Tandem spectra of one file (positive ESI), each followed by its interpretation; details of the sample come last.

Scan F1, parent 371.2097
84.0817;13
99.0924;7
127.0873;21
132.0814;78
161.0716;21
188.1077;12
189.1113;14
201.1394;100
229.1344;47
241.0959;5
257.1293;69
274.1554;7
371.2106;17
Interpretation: Candidate ion formulas, none certain: C20H27N4O3+ 0.18. By mass alone: 132.0814 C9H10N+, 127.0873 C6H11N2O+, 99.0924 C5H11N2+, 84.0817 C5H10N+. It comes off at 171 s.

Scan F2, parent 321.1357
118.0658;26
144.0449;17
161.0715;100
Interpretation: Tentative composition C18H17N4O2+. (p = 0.84). It comes off at 163 s.
Fragment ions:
- 118.0658 C8H8N+
- 144.0449 C9H6NO+
- 161.0715 C9H9N2O+

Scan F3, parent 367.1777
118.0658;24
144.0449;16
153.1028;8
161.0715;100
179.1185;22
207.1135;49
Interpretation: Likely formula C20H22N4O3 ([M+H]+, ion C20H23N4O3+). (p = 0.73). It comes off at 163 s.
Fragment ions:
- 118.0658 C8H8N+
- 144.0449 C9H6NO+
- 153.1028 C8H13N2O+
- 161.0715 C9H9N2O+
- 179.1185 C10H15N2O+
- 207.1135 C11H15N2O2+

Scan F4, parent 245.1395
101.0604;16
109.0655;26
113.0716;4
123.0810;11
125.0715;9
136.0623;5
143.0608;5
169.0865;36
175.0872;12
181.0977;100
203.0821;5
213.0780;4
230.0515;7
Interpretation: Ion formula C12H21O5+; adduct and structure open. Another ion of the same compound would help confirm this. Some main peaks are unassigned, so the spectrum may be mixed. It comes off at 166 s.

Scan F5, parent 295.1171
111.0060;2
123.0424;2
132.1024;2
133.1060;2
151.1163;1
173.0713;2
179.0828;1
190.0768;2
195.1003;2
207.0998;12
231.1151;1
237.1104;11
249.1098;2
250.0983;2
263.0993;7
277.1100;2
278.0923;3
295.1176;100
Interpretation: By mass alone: 132.1024 C6H14NO2+. It comes off at 164 s.

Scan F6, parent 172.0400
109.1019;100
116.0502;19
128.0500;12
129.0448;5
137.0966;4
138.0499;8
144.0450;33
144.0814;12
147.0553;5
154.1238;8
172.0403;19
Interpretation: Likely formula C10H5NO2 ([M+H]+, ion C10H6NO2+). It comes off at 167 s.

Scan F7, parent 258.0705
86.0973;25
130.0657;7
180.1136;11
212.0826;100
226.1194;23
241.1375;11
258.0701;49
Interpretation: Tentative composition C13H12N3OS+. (p = 0.54). It comes off at 162 s.
Fragment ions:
- 130.0657 C9H8N+
- 212.0826 C12H10N3O+ (CH2S lost)
- 258.0701 precursor

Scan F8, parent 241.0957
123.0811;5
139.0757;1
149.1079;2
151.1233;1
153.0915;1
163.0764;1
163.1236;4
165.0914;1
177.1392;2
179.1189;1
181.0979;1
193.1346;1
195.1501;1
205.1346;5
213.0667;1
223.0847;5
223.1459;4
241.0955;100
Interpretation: Ion formula C12H14N2NaO2+; adduct and structure open. Another ion of the same compound would help confirm this. It comes off at 170 s.

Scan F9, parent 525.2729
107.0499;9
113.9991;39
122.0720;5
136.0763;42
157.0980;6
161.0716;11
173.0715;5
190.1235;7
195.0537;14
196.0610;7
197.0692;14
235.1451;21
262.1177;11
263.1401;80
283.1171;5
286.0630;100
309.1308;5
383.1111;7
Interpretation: Tentative composition C28H37N4O6+. (p = 0.51). It comes off at 163 s.
Fragment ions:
- 107.0499 C7H7O+
- 122.0720 C6H8N3+
- 136.0763 C8H10NO+
- 157.0980 C7H13N2O2+
- 161.0716 C9H9N2O+
- 173.0715 C10H9N2O+
- 190.1235 C12H16NO+
- 195.0537 C9H9NO4+•
- 196.0610 C9H10NO4+
- 197.0692 C9H11NO4+•
- 235.1451 C13H19N2O2+
- 263.1401 C14H19N2O3+

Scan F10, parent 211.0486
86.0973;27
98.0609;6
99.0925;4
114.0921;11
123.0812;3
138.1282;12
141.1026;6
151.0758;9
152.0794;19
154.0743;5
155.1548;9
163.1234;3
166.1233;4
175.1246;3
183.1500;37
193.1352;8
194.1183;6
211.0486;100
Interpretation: By mass alone: 99.0925 C5H11N2+, 98.0609 C5H8NO+. It comes off at 166 s.

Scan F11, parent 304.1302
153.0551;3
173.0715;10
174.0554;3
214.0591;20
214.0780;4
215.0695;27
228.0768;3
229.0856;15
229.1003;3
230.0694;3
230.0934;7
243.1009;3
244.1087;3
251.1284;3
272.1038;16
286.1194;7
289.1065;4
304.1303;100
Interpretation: [M+H]+ of C15H17N3O4; best candidate, uncertain: COc1cc(N)ccc1NC1=CC(=O)C(NCCO)=CC1=O. (p = 0.64). It comes off at 154 s.
Possible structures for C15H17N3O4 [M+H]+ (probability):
- COc1cc(N)ccc1NC1=CC(=O)C(NCCO)=CC1=O 0.64
- something else 0.36
Fragment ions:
- 153.0551 C8H9O3+
- 173.0715 C10H9N2O+
- 174.0554 C10H8NO2+
- 215.0695 C11H9N3O2+•
- 229.0856 C12H11N3O2+•
- 230.0694 C12H10N2O3+•
- 230.0934 C12H12N3O2+ (C3H6O2 lost)
- 243.1009 C13H13N3O2+•
- 244.1087 C13H14N3O2+ (C2H4O2 lost)
- 251.1284 C12H17N3O3+•
- 272.1038 C14H14N3O3+ (CH4O lost)
- 286.1194 C15H16N3O3+ (H2O lost)
- 289.1065 C14H15N3O4+•
- 304.1303 precursor

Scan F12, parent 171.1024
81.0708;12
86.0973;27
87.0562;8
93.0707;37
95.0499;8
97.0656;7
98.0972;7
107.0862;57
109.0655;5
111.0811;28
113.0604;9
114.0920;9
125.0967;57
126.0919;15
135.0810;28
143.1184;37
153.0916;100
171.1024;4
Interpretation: Neutral losses: H2O to 153.0916, CH2O2 to 125.0967, C2H4O2 to 111.0811, CH2O2 + H2O to 107.0862. By mass alone: 126.0919 C7H12NO+, 125.0967 C8H13O+, 114.0920 C6H12NO+, 113.0604 C6H9O2+, 111.0811 C7H11O+, 107.0862 C8H11+, 98.0972 C6H12N+, 97.0656 C6H9O+, 95.0499 C6H7O+, 93.0707 C7H9+, 81.0708 C6H9+. It comes off at 155 s.

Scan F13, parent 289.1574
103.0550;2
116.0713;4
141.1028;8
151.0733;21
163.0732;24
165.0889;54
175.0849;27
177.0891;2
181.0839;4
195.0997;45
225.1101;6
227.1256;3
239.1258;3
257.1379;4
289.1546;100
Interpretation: By mass alone: 141.1028 C7H13N2O+, 116.0713 C5H10NO2+. It comes off at 169 s.

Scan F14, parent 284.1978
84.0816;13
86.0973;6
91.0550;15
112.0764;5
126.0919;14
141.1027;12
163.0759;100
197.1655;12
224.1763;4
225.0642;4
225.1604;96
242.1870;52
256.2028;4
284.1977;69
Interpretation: Ion formula C14H26N3O3+; adduct and structure open. (p = 0.99). It comes off at 166 s.
Possible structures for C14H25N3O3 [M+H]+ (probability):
- CC(=O)NCCCCC1NC(=O)C(CC(C)C)NC1=O (in silico) 0.13
- something else 0.87
Fragment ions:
- 84.0816 C5H10N+
- 86.0973 C5H12N+
- 91.0550 C7H7+
- 112.0764 C6H10NO+
- 126.0919 C7H12NO+
- 141.1027 C7H13N2O+
- 197.1655 C11H21N2O+ (C3H5NO2 lost)
- 224.1763 C12H22N3O+ (C2H4O2 lost)
- 225.1604 C12H21N2O2+ (C2H5NO lost)
- 242.1870 C12H24N3O2+ (C2H2O lost)
- 256.2028 C13H26N3O2+ (CO lost)
- 284.1977 precursor

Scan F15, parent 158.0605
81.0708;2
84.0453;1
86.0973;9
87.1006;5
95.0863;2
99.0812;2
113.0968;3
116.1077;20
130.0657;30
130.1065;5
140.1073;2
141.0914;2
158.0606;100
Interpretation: Likely formula C10H7NO ([M+H]+, ion C10H8NO+). It comes off at 167 s.

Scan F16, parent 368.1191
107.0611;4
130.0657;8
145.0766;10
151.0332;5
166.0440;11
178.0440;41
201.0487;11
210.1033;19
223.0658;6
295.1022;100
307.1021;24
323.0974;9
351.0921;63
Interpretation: Candidate ion formulas, none certain: C18H18N5O2S+ 0.74. If right, neutral C18H17N5O2S, [M+H]+. If C18H18N5O2S+: fragment formulas: 351.0921 C18H15N4O2S+, 323.0974 C17H15N4OS+, 307.1021 C17H15N4S+, 295.1022 C16H15N4S+, 223.0658 C9H11N4OS+, 201.0487 C11H9N2S+, 178.0440 C8H8N3S+, 166.0440 C7H8N3S+, 151.0332 C7H7N2S+, 145.0766 C9H9N2+, 130.0657 C9H8N+, 107.0611 C6H7N2+. Neutral losses: NH3 to 351.0921. It comes off at 156 s.

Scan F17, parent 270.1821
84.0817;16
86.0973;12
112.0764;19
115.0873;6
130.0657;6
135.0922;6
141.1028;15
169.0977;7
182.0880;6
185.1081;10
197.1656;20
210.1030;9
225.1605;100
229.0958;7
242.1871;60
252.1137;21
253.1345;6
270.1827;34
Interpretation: Likely formula C13H23N3O3 ([M+H]+, ion C13H24N3O3+). Class: Carboxylic acids and derivatives. (p = 0.77). It comes off at 162 s.
Fragment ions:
- 84.0817 C5H10N+
- 86.0973 C5H12N+
- 112.0764 C6H10NO+
- 115.0873 C5H11N2O+
- 130.0657 C9H8N+
- 135.0922 C8H11N2+
- 141.1028 C7H13N2O+
- 169.0977 C8H13N2O2+
- 185.1081 C12H13N2+ (CH11NO3 lost)
- 197.1656 C11H21N2O+ (C2H3NO2 lost)
- 225.1605 C12H21N2O2+ (CH3NO lost)
- 242.1871 C12H24N3O2+ (CO lost)
- 270.1827 precursor

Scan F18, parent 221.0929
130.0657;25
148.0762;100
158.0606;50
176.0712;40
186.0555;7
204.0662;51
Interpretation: [M+H]+ of C11H12N2O3; best candidate, uncertain: Oxindolylalanine, NC(CC1C(=O)Nc2ccccc21)C(=O)O. (p = 0.57). It comes off at 168 s.
Possible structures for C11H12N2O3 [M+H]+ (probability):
- Oxindolylalanine, NC(CC1C(=O)Nc2ccccc21)C(=O)O 0.57
- 2-amino-3-(5-hydroxy-1H-indol-4-yl)propanoic acid, NC(Cc1c(O)ccc2[nH]ccc12)C(=O)O 0.04
- 3-(4-oxo-2,3-dihydro-1H-quinazolin-2-yl)propanoic acid, O=C(O)CCC1NC(=O)c2ccccc2N1 0.03
- something else 0.36
Fragment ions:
- 130.0657 C9H8N+ (C2H5NO3 lost)
- 148.0762 C9H10NO+ (C2H3NO2 lost)
- 158.0606 C10H8NO+ (CH5NO2 lost)
- 176.0712 C10H10NO2+ (CH3NO lost)
- 186.0555 C11H8NO2+ (H2O + NH3 lost)
- 204.0662 C11H10NO3+ (NH3 lost)

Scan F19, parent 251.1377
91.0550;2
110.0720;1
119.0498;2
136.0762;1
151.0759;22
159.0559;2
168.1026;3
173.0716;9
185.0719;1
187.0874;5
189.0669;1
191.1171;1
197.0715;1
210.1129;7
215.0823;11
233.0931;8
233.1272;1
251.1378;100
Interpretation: Tentative composition C11H20N2NaO3+. This scan alone may not settle the call. It comes off at 158 s.

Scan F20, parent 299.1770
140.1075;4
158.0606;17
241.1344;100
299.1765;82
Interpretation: Candidate ion formulas, none certain: C18H23N2O2+ 0.73. If right, neutral C18H22N2O2, [M+H]+. If C18H23N2O2+: main product ions: 241.1344 C15H17N2O+, 158.0606 C10H8NO+, 140.1075 C8H14NO+. It comes off at 155 s.

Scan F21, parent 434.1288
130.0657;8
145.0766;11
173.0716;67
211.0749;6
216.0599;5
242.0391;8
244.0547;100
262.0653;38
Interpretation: By mass alone: 145.0766 C9H9N2+, 130.0657 C9H8N+. It comes off at 167 s.

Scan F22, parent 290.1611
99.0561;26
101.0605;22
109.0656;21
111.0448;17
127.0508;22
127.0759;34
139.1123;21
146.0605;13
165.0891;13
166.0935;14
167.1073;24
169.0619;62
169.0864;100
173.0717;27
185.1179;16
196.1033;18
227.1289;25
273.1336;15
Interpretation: Tentative composition C13H24NO6+. (p = 0.66). It comes off at 159 s.
Fragment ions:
- 101.0605 C5H9O2+
- 109.0656 C7H9O+
- 111.0448 C6H7O2+
- 127.0759 C7H11O2+
- 139.1123 C9H15O+
- 146.0605 C9H8NO+
- 167.1073 C10H15O2+
- 169.0864 C9H13O3+
- 185.1179 C10H17O3+
- 227.1289 C12H19O4+ (CH5NO2 lost)
- 273.1336 C13H21O6+ (NH3 lost)

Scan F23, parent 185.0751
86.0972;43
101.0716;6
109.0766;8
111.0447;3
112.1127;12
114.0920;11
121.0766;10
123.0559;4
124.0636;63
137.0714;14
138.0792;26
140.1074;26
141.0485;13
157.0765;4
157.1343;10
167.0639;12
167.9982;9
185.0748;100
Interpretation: Tentative composition C8H13N2OS+. (p = 0.57). It comes off at 161 s.
Fragment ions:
- 86.0972 C5H12N+ (C3HNOS lost)
- 101.0716 C4H9N2O+ (C4H4S lost)
- 109.0766 C6H9N2+ (C2H4OS lost)
- 114.0920 C6H12NO+ (C2HNS lost)
- 121.0766 C7H9N2+ (CH4OS lost)
- 123.0559 C6H7N2O+ (C2H6S lost)
- 124.0636 C6H8N2O+•
- 137.0714 C7H9N2O+ (CH4S lost)
- 138.0792 C7H10N2O+•
- 141.0485 C6H9N2S+ (C2H4O lost)
- 167.0639 C8H11N2S+ (H2O lost)
- 185.0748 precursor

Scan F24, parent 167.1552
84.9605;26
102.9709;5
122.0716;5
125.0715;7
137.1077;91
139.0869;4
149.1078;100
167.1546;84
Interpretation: By mass alone: 137.1077 C8H13N2+. It comes off at 156 s.

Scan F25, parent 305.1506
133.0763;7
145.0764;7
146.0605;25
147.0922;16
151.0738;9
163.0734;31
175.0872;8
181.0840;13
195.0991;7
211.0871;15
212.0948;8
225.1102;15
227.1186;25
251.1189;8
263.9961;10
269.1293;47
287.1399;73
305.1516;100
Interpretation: Tentative composition C16H21N2O4+. (p = 0.79). It comes off at 159 s.
Possible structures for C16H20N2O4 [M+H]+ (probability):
- OCC1C(O)C(O)C(O)c2nc(CCc3ccccc3)cn21 0.20
- something else 0.80
Fragment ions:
- 133.0763 C8H9N2+
- 145.0764 C9H9N2+
- 146.0605 C9H8NO+
- 147.0922 C9H11N2+
- 175.0872 C10H11N2O+
- 211.0871 C13H11N2O+ (C3H10O3 lost)
- 212.0948 C13H12N2O+•
- 227.1186 C14H15N2O+ (C2H6O3 lost)
- 251.1189 C16H15N2O+ (3 H2O lost)
- 269.1293 C16H17N2O2+ (2 H2O lost)
- 287.1399 C16H19N2O3+ (H2O lost)
- 305.1516 precursor

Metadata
Listed for the study as a whole: Epicoccum, Bacillus
Acquired on: Q Exactive
Preparation in this study: Crude extracts of 1 L cultures grown for 1 week; analysed on a Q Exactive mass spectrometer.
Material: crude extract of culture
Time: 1 week
Project: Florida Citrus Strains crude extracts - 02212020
